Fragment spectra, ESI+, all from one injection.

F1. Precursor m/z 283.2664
69.0697 75 C5H9+
79.0539 50 C6H7+
81.0696 55 C6H9+
83.0851 61 C6H11+
93.0696 100 C7H9+
95.0848 84 C7H11+
97.0637 42 C6H9O+
107.0851 77 C8H11+
121.1013 66 C9H13+
135.1163 45 C10H15+
Assignment: Likely formula C18H34O2 ([M+H]+, ion C18H35O2+). A better scan would help confirm this. (p = 0.82). It comes off at 429 s.

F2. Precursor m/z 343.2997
71.0843 6 C5H11+
85.1008 8 C6H13+
95.0857 9 C7H11+
183.1727 12 C12H23O+
240.2319 100 C15H30NO+
241.2349 15
251.1117 5
Assignment: Ion formula probably C19H39N2O3+. A better scan would help confirm this. (p = 0.78). It comes off at 311 s.

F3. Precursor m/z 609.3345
124.0753 6 C7H10NO+
168.1015 4 C9H14NO2+
180.1014 100 C10H14NO2+
181.1034 13
182.0820 5 C9H12NO3+
232.1003 4
287.1366 4
303.1711 44
304.1753 11
484.2433 12
Assignment: Likely formula C33H44N4O7 ([M+H]+, ion C33H45N4O7+). (p = 0.86). It comes off at 271 s.
Chance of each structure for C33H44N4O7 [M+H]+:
  CCC1=C(C)C(Cc2[nH]c(Cc3[nH]c(CC4NC(=O)C(C)=C4CCO)c(C)c3CCC(=O)O)c(CCC(=O)O)c2C)NC1=O (30%)
  CC=C1C(=O)NC(Cc2[nH]c(Cc3[nH]c(=CC4NC(=O)C(C)C4CC)c(=CO)c3CCC(=O)O)c(CCC(=O)O)c2C)C1C (4%)
  CCC1C(=O)NC(Cc2[nH]c(Cc3[nH]c(C=C4NC(=O)C(C)C4CC)c(C)c3CCC(=O)O)c(CCC(=O)O)c2C)C1=CO (4%)
  not listed (62%)

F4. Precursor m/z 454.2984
95.0836 3
98.9845 13 H4O4P+
123.1155 4 C9H15+
124.0167 4
153.1640 3
155.0122 5
282.2803 24 C18H36NO+
283.2752 4
313.2730 100 C19H37O3+
314.2782 24
Assignment: Probably LPE 16:0, C21H44NO7P, as [M+H]+. (p = 0.82). It comes off at 386 s.

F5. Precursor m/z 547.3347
126.0899 7 C7H12NO+
271.1438 8
272.1507 32
273.1556 7
297.1603 36
298.1665 100
299.1707 25
422.2422 69
423.2473 37 C27H35O4+
424.2529 6
Assignment: Ion formula probably C32H43N4O4+. A better scan would help confirm this. (p = 0.69). It comes off at 262 s.

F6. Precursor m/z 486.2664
180.1020 17 C10H14NO2+
182.0806 15 C9H12NO3+
287.1367 21 C16H19N2O3+
301.1550 16 C17H21N2O3+
303.1686 17 C17H23N2O3+
345.1448 37
346.1504 75
361.1783 80 C24H25O3+
362.1823 16
486.2600 100 precursor
Assignment: Likely formula C26H35N3O6 ([M+H]+, ion C26H36N3O6+). (p = 0.75). It comes off at 284 s.

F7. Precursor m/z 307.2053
83.0849 5 C6H11+
108.0802 7 C7H10N+
109.0882 4
122.0962 100 C8H12N+
123.1005 10
126.0905 5 C7H12NO+
136.1106 5 C9H14N+
164.1065 13 C10H14NO+
182.1177 41 C10H16NO2+
247.1796 6 C15H23N2O+ (loss of C2H4O2)
Assignment: Ion formula probably C17H27N2O3+. (p = 0.51). It comes off at 262 s.

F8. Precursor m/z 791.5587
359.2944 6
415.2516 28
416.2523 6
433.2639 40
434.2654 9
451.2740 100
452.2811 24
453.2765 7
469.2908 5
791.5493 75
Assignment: Ion formula probably C48H80KO6+. Another ion of the same compound would help confirm this. Much of the strong signal is not assigned to this ion. It comes off at 416 s.

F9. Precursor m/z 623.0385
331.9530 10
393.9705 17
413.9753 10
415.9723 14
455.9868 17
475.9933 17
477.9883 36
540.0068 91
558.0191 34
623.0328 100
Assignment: Reads as inorganic or metal-containing ion. A better scan would help confirm this. (p = 0.78). It comes off at 352 s.

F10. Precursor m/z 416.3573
147.1132 7
161.1318 9 C12H17+
173.1320 7 C13H17+
255.2108 39 C19H27+
256.2173 9
273.2213 15 C19H29O+
274.2223 6
398.3425 19 C27H44NO+ (loss of H2O)
399.3470 9
416.3529 100 precursor
Assignment: Likely Tomatidine, CC1CCC2(NC1)OC1CC3C4CCC5CC(O)CCC5(C)C4CCC3(C)C1C2C (C27H45NO2, [M+H]+). (p = 0.86). It comes off at 312 s.
Chance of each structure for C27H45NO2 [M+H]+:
  Tomatidine, CC1CCC2(NC1)OC1CC3C4CCC5CC(O)CCC5(C)C4CCC3(C)C1C2C (86%)
  not listed (14%)

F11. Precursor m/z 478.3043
180.1046 3
300.1744 3
380.2880 4
380.3298 100 C27H42N+ (loss of H2O4S)
381.3340 29
382.3426 7 C27H44N+ (loss of O4S)
383.3575 3
398.3415 30 C27H44NO+ (loss of SO3)
399.3447 11
478.2979 13 precursor
Assignment: Ion formula probably C27H44NO4S+. (p = 0.63). It comes off at 267 s.

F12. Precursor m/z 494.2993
120.0784 2
180.0996 2
396.2657 2
396.3270 53 C27H42NO+ (loss of H2O4S)
397.3296 16
398.3350 7
414.3369 100 C27H44NO2+ (loss of SO3)
415.3394 29
416.3397 5
494.2934 9 precursor
Assignment: Likely formula C27H43NO5S ([M+H]+, ion C27H44NO5S+). (p = 0.80). It comes off at 254 s.

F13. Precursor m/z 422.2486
111.0772 6
130.0652 100 C9H8N+
131.0683 12
145.0994 10 C11H13+
150.0908 6 C9H12NO+
168.1031 31
171.1176 6 C13H15+
180.1019 12 C10H14NO2+
181.1037 6
293.1814 7 C16H25N2O3+
Assignment: Likely formula C25H31N3O3 ([M+H]+, ion C25H32N3O3+). (p = 0.88). It comes off at 307 s.

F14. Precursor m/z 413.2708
109.0765 5
135.1179 6 C10H15+
149.1324 5 C11H17+
161.1323 6 C12H17+
163.1458 5
201.1624 7
203.1097 5
253.0353 5
413.2672 100 precursor
Assignment: [M+Na]+ of C24H38O4; probably 12-Ketolithocholic acid, CC(CCC(=O)O)C1CCC2C3CCC4CC(O)CCC4(C)C3CC(=O)C12C or a near isomer. A better scan would help confirm this. (p = 0.77). It comes off at 338 s.
Chance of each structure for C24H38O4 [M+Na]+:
  12-Ketolithocholic acid, CC(CCC(=O)O)C1CCC2C3CCC4CC(O)CCC4(C)C3CC(=O)C12C (44%)
  3a,7k-chenodeoxy-cholic-acid, CC(CCC(=O)O)C1CCC2C3C(=O)CC4CC(O)CCC4(C)C3CCC12C (9%)
  7beta-Hydroxy-12-oxo-5beta-cholan-24-oic Acid, CC(CCC(=O)O)C1CCC2C3C(O)CC4CCCCC4(C)C3CC(=O)C12C (3%)
  not listed (44%)

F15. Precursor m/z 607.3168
180.1012 79 C10H14NO2+
181.1068 13
303.1687 67 C17H23N2O3+
304.1716 14
315.1338 27
317.1470 100
318.1531 12
482.2285 15
593.3333 12
605.2832 11
Assignment: Likely formula C33H42N4O7 ([M+H]+, ion C33H43N4O7+). Likely class: Tetrapyrroles and derivatives. (p = 0.84). It comes off at 261 s.

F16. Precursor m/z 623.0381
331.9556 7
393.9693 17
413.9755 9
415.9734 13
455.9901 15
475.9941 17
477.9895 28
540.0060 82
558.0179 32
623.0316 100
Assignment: Reads as inorganic or metal-containing ion. A better scan would help confirm this. (p = 0.78). It comes off at 450 s.

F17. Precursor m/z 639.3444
168.0646 7 C8H10NO3+
180.1018 100 C10H14NO2+
181.1036 14
305.1839 11
311.0957 7 C12H15N4O6+
331.1626 13
332.1645 6
347.1602 49
454.0764 7
602.0267 17
Assignment: Ion formula probably C34H47N4O8+. A better scan would help confirm this. (p = 0.73). It comes off at 283 s.

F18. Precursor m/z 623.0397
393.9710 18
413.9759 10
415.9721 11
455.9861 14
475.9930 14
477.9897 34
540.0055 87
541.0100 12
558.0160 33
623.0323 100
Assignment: Reads as inorganic or metal-containing ion. A better scan would help confirm this. (p = 0.72). It comes off at 288 s.

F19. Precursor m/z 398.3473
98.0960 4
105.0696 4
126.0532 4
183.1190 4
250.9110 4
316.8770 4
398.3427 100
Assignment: Ion formula probably C27H44NO+. A better scan would help confirm this. It comes off at 299 s.

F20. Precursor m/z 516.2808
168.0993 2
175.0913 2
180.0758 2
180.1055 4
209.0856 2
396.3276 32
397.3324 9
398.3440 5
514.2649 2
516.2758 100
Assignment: Ion formula probably C27H43NNaO5S+. Another ion of the same compound would help confirm this. It comes off at 253 s.

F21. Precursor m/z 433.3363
145.1009 5 C11H13+
147.1169 16 C11H15+
159.1168 9 C12H15+
161.1320 21 C12H17+
173.1323 11 C13H17+
255.2108 100 C19H27+
256.2144 23
273.2213 69 C19H29O+
274.2253 16
415.3212 9 C27H43O3+ (loss of H2O)
Assignment: Tentatively Barbourgenin, CC1C2C(CC3C4CCC5CC(O)CCC5(C)C4CCC32C)OC12CCC(CO)CO2 or a related isomer (C27H44O4, [M+H]+). (p = 0.50). It comes off at 423 s.

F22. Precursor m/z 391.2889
107.0848 30 C8H11+
145.1005 92 C11H13+
147.1163 32 C11H15+
149.1329 39 C11H17+
159.1166 31 C12H15+
199.1479 46 C15H19+
213.1636 38 C16H21+
215.1793 26 C16H23+
309.2580 100 C23H33+ (loss of CH6O4)
355.2634 39 C24H35O2+ (loss of 2 H2O)
Assignment: Tentatively 12-Ketolithocholic acid, CC(CCC(=O)O)C1CCC2C3CCC4CC(O)CCC4(C)C3CC(=O)C12C (C24H38O4, [M+H]+). Likely class: Steroids and steroid derivatives. (p = 0.55). It comes off at 341 s.
Chance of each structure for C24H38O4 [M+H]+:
  12-Ketolithocholic acid, CC(CCC(=O)O)C1CCC2C3CCC4CC(O)CCC4(C)C3CC(=O)C12C (55%)
  CC(CC(O)C(=O)O)C1CCC2C3CCC4CCCCC4(C)C3CC(=O)C12C (5%)
  7beta-Hydroxy-12-oxo-5beta-cholan-24-oic Acid, CC(CCC(=O)O)C1CCC2C3C(O)CC4CCCCC4(C)C3CC(=O)C12C (4%)
  not listed (36%)

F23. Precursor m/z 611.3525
150.0911 35 C9H12NO+
151.0941 12
166.0871 20 C9H12NO2+
168.1017 100 C9H14NO2+
169.1038 15
180.1027 11 C10H14NO2+
275.1731 57
276.1762 17
293.1852 71
294.1842 10 C20H24NO+
Assignment: Likely formula C33H46N4O7 ([M+H]+, ion C33H47N4O7+). (p = 0.84). It comes off at 287 s.

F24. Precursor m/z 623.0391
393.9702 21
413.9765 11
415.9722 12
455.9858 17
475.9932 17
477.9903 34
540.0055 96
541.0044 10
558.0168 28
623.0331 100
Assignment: Reads as inorganic or metal-containing ion. A better scan would help confirm this. (p = 0.78). It comes off at 417 s.

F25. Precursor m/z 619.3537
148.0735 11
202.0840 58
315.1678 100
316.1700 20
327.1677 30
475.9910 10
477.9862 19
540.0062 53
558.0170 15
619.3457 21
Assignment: Likely Stercobilinogen, CCC1C(=O)NC(Cc2[nH]c(Cc3[nH]c(CC4NC(=O)C(C)C4CC)c(C)c3CCC(=O)O)c(CCC(=O)O)c2C)C1C (C33H48N4O6, [M+Na]+). A better scan would help confirm this. (p = 0.71). It comes off at 325 s.
Chance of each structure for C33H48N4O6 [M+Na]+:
  Stercobilinogen, CCC1C(=O)NC(Cc2[nH]c(Cc3[nH]c(CC4NC(=O)C(C)C4CC)c(C)c3CCC(=O)O)c(CCC(=O)O)c2C)C1C (71%)
  not listed (29%)

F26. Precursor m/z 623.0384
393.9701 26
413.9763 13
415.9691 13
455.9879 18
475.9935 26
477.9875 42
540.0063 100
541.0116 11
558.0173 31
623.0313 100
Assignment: Reads as inorganic or metal-containing ion. A better scan would help confirm this. (p = 0.76). It comes off at 319 s.

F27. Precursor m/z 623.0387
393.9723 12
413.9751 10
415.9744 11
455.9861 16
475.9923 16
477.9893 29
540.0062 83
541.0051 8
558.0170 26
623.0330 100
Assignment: Reads as inorganic or metal-containing ion. A better scan would help confirm this. (p = 0.78). It comes off at 385 s.

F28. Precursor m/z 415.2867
81.0697 11 C6H9+
95.0849 13 C7H11+
119.0862 11 C9H11+
133.1018 8 C10H13+
211.1491 8 C16H19+
247.1709 9 C16H23O2+
357.2768 23
395.2206 13
413.2366 22
415.2805 100 precursor
Assignment: [M+Na]+ of C24H40O4; probably Deoxycholic acid, CC(CCC(=O)O)C1CCC2C3CCC4CC(O)CCC4(C)C3CC(O)C12C or a near isomer. Likely class: Steroids and steroid derivatives. A better scan would help confirm this. (p = 0.75). It comes off at 360 s.
Chance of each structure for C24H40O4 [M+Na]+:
  Deoxycholic acid, CC(CCC(=O)O)C1CCC2C3CCC4CC(O)CCC4(C)C3CC(O)C12C (15%)
  CC(CCC(=O)O)C1CCC2C3CCC4CC(O)CCC4(C)C3C(O)CC12C (5%)
  CC(CCC(=O)O)C1CC(O)C2C3CCC4CC(O)CCC4(C)C3CCC12C (5%)
  Isodeoxycholic acid, CC(CCC(=O)O)C1CCC2C3C(O)CC4CCCCC4(C)C3CC(O)C12C (4%)
  COC(=O)CC(C)C1CCC2C3C(O)CC4CC(O)CCC4(C)C3CCC12C (3%)
  not listed (68%)

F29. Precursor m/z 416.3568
121.1022 8 C9H13+
135.1142 11 C10H15+
147.1165 14 C11H15+
161.1296 9
173.1368 11
201.1631 13 C15H21+
255.2101 25 C19H27+
273.2218 10 C19H29O+
357.2784 16 C24H37O2+ (loss of C3H9N)
416.3534 100 precursor
Assignment: Likely formula C27H45NO2 ([M+H]+, ion C27H46NO2+). A better scan would help confirm this. (p = 0.77). It comes off at 336 s.
Chance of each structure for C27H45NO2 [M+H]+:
  Tomatidine, CC1CCC2(NC1)OC1CC3C4CCC5CC(O)CCC5(C)C4CCC3(C)C1C2C (47%)
  Teinemine, CC1CCC(C(C)C2C(O)CC3C4CC=C5CC(O)CCC5(C)C4CCC32C)NC1 (3%)
  not listed (50%)

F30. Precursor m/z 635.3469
180.1013 100 C10H14NO2+
202.0839 13
204.0618 8
327.1670 13
331.1621 89
332.1644 22
347.1586 50
348.1649 12
402.2704 9
635.3399 11 precursor
Assignment: Ion formula probably C33H48N4NaO7+. Another ion of the same compound would help confirm this. (p = 0.53). It comes off at 281 s.

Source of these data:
Sample origin: Homo sapiens
Mass spectrometer: maXis
Study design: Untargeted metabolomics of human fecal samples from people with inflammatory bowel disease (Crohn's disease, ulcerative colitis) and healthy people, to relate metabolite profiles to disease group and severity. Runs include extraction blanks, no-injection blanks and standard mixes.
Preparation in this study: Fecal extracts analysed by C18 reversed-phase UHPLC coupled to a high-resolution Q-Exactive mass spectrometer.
Clinical group: Crohn's disease
Material: feces
Study: IBD Severity Part 2 Human Samples
